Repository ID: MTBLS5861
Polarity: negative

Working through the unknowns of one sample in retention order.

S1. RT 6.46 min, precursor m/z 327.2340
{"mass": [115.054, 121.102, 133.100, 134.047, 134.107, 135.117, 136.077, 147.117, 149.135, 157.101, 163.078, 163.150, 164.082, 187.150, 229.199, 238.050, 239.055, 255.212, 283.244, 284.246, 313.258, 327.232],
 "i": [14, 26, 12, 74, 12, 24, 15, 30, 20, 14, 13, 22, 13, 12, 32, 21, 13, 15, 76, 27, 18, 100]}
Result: Ion C22H31O2-, likely [M-H]- of C22H32O2; structure open.

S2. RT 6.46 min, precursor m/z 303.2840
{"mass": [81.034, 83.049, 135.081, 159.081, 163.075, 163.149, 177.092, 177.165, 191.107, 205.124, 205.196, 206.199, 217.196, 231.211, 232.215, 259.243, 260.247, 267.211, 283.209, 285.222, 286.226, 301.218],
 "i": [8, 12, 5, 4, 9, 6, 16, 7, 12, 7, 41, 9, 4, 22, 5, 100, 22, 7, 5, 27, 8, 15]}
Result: Ranked ion formulas (unconfirmed): C20H35N2-, score 0.08. The spectrum may be mixed.

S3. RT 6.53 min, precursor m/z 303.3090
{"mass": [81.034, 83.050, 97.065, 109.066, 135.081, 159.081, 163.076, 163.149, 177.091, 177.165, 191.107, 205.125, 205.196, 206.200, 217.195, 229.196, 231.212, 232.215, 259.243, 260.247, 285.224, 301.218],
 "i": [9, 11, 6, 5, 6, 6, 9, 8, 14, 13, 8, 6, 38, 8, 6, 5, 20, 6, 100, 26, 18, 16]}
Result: Ranked ion formulas (unconfirmed): C22H39-, score 0.18. The spectrum may be mixed.

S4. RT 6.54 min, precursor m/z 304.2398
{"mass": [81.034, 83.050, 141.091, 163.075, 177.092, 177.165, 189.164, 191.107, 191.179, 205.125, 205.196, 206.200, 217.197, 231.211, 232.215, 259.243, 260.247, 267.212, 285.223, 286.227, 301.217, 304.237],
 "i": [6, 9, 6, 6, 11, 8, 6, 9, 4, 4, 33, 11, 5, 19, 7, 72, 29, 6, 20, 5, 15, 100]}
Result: Best ion formula, uncertain: C20H31O2-. The selected precursor is its M+1 isotope peak. Estimated probability 0.69. The spectrum may be mixed.

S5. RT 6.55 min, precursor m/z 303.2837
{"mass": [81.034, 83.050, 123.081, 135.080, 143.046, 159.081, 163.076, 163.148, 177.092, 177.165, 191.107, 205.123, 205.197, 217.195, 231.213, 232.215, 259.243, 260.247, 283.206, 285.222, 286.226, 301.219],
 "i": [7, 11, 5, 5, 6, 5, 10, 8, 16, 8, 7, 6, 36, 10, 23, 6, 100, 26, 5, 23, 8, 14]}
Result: Ranked ion formulas (unconfirmed): C20H35N2-, score 0.14. The spectrum may be mixed.

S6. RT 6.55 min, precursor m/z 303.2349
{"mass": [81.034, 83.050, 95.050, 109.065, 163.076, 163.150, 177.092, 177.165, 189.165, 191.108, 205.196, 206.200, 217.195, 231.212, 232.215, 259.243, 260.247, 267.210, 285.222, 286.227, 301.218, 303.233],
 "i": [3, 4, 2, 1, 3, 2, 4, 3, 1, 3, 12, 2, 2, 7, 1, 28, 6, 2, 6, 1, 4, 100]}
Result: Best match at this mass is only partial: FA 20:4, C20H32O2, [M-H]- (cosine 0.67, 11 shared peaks). Precursor loses CO2 to 259.243. The spectrum may be mixed.

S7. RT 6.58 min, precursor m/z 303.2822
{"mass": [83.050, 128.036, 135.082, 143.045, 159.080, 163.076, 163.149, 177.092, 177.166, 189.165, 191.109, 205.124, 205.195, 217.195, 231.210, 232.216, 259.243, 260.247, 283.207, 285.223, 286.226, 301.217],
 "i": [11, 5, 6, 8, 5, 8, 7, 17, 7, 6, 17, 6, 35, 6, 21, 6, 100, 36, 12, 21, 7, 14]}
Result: No annotation. The spectrum may be mixed.

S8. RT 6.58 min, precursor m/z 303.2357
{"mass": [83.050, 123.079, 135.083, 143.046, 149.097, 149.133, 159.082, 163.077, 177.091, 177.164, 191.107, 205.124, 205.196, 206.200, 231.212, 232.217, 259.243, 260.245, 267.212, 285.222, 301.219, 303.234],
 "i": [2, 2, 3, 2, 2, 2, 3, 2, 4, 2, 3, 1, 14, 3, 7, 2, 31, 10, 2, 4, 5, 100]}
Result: Precursor loses CO2 to 259.243. The spectrum may be mixed.

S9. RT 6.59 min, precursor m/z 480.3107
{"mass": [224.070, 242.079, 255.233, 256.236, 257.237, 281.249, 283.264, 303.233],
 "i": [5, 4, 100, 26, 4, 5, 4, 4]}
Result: Ion C23H47NO7P-, likely [M-H]- of C23H48NO7P; structure open. Class: Glycerophospholipids. Estimated probability 0.96.
Fragment ions: 283.264 C18H35O2- | 281.249 C18H33O2- | 255.233 C16H31O2-
Chance of each structure for C23H48NO7P [M-H]-: CCCCCCCCCCCCCCCC(=O)OCC(O)COP(=O)(O)OCCN(C)C: 30% | something else: 70%

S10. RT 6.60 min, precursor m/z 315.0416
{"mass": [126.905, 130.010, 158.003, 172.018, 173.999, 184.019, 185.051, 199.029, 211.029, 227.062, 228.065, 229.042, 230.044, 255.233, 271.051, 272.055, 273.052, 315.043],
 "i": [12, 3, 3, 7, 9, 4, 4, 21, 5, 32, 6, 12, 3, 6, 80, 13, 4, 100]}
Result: Ranked ion formulas (unconfirmed): C10H11N4O6S-, score 0.46. Precursor loses CO2 to 271.051.

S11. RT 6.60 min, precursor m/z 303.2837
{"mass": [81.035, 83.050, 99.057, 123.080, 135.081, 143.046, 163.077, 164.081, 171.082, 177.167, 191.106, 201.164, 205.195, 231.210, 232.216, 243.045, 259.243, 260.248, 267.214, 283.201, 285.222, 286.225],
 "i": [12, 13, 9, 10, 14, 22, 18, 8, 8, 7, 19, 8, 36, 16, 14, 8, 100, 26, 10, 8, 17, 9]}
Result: No annotation. The spectrum may be mixed.

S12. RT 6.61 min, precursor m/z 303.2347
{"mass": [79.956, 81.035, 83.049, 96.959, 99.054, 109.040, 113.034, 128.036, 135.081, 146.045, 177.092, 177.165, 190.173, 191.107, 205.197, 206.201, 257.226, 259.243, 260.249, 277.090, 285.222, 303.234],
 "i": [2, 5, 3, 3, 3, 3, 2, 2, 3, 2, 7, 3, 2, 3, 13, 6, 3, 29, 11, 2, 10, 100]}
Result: Precursor loses H2O to 285.222, CO2 to 259.243.

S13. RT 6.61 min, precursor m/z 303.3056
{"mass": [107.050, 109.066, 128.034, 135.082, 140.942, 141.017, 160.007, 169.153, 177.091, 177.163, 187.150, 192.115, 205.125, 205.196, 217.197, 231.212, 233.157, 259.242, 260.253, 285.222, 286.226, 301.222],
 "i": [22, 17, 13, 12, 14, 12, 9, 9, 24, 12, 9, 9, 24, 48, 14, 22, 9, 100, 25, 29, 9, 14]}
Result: Ranked ion formulas (unconfirmed): C22H39-, score 0.24. The spectrum may be mixed.

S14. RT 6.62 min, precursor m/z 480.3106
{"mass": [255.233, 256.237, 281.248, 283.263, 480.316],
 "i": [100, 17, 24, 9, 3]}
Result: Ion C23H47NO7P-, likely [M-H]- of C23H48NO7P; structure open. Class: Glycerophospholipids. Estimated probability 0.77.
Fragment ions: 480.316 C23H47NO7P- precursor | 283.263 C18H35O2- | 281.248 C18H33O2- | 255.233 C16H31O2-
Chance of each structure for C23H48NO7P [M-H]-: CCCCCCCCCCCCCCCC(=O)OCC(O)COP(=O)(O)OCCN(C)C: 26% | CCCCCCCCCCCCCCCC(=O)OC(COCC)COP(=O)(O)OCCN: 5% | something else: 69%

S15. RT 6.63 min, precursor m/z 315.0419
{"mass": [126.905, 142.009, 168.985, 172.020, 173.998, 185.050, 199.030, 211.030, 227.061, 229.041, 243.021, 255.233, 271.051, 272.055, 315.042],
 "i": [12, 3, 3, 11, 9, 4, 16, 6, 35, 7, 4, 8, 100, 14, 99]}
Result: Ranked ion formulas (unconfirmed): C10H11N4O6S-, score 0.34. Precursor loses CO2 to 271.051.

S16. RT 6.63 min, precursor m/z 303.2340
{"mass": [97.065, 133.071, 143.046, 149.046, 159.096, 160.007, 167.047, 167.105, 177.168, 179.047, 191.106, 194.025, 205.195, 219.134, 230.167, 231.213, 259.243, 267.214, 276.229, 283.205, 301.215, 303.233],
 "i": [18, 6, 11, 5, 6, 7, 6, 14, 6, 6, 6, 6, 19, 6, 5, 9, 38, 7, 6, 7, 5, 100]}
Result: Best ion formula, uncertain: C20H31O2-.

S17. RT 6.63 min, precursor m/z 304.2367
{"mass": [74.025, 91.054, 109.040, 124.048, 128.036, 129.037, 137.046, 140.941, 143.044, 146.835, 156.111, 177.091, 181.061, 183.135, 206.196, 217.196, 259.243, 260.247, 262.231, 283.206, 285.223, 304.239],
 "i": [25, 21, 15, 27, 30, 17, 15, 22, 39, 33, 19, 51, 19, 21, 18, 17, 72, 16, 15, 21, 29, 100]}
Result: Best ion formula, uncertain: C20H31O2-. The selected precursor is its M+1 isotope peak.

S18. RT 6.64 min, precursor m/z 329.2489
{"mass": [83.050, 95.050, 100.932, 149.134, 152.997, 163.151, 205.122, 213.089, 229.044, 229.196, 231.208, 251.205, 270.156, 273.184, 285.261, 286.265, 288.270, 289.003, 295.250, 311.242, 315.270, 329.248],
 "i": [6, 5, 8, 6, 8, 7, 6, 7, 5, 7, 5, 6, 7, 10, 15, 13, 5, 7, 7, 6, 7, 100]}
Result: Best ion formula, uncertain: C22H33O2-. The call may need more than this one scan.

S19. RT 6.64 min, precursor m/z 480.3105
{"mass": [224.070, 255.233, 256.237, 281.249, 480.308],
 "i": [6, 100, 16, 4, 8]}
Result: Ion C23H47NO7P-, likely [M-H]- of C23H48NO7P; structure open. Class: Glycerophospholipids. Estimated probability 0.83.
Fragment ions: 480.308 C23H47NO7P- precursor | 281.249 C18H33O2- | 255.233 C16H31O2-
Chance of each structure for C23H48NO7P [M-H]-: CCCCCCCCCCCCCCCC(=O)OCC(O)COP(=O)(O)OCCN(C)C: 26% | CCCCCCCCCCCCCCCC(=O)OC(COCC)COP(=O)(O)OCCN: 5% | something else: 69%

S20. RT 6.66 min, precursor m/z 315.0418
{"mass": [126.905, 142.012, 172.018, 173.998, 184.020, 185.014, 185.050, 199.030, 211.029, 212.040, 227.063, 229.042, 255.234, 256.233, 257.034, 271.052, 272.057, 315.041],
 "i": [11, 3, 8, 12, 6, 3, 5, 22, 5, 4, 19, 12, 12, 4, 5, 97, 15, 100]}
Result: Ranked ion formulas (unconfirmed): C10H11N4O6S-, score 0.53. If right, neutral C10H12N4O6S, [M-H]-. Assuming C10H11N4O6S-: fragments: 271.052 C9H11N4O4S-, 257.034 C8H9N4O4S-, 227.063 C8H11N4O2S-, 185.050 C6H9N4OS-, 173.998 C4H4N3O3S-, 172.018 C5H6N3O2S-. Precursor loses CO2 to 271.052.

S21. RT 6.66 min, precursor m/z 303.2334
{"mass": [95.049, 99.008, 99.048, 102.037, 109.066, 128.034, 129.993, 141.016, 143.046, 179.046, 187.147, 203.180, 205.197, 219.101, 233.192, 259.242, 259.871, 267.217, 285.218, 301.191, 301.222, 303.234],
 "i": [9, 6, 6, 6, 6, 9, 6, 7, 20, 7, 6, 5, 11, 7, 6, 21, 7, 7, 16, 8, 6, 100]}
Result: Best ion formula, uncertain: C20H31O2-.

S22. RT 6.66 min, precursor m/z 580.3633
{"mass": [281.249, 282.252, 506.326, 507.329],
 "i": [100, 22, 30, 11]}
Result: Tentatively the lipid LPC 18:1 (C26H52NO7P, [M+CH3COO]-). Estimated probability 0.57.
Fragment ions: 506.326 C25H49NO7P- (loss of C3H6O2) | 281.249 C18H33O2-
